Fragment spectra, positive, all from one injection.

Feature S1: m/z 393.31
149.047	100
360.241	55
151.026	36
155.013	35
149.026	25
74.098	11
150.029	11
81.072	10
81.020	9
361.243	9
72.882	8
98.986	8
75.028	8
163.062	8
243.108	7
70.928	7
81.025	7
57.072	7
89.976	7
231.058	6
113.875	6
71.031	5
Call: Reads as siloxane background ion. This scan alone may not settle the call. Retention 13.9 min.

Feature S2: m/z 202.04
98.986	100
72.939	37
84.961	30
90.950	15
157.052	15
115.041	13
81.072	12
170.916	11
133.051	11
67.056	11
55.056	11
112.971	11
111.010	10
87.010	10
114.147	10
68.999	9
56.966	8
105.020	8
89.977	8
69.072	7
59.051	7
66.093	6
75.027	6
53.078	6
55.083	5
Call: Reads as inorganic or metal-containing ion. This scan alone may not settle the call. Retention 5.5 min.

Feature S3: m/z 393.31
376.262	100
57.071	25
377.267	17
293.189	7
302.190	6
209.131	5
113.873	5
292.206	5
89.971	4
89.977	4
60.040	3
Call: Reads as siloxane background ion. This scan alone may not settle the call. Retention 14.1 min.

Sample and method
Listed for the study as a whole: Bacteria, Fungi
Acquired on: Q Exactive Plus
Study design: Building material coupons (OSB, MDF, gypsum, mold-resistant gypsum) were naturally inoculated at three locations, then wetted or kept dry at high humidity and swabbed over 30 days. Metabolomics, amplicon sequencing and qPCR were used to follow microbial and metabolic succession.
Material: building material coupon swab
Setting: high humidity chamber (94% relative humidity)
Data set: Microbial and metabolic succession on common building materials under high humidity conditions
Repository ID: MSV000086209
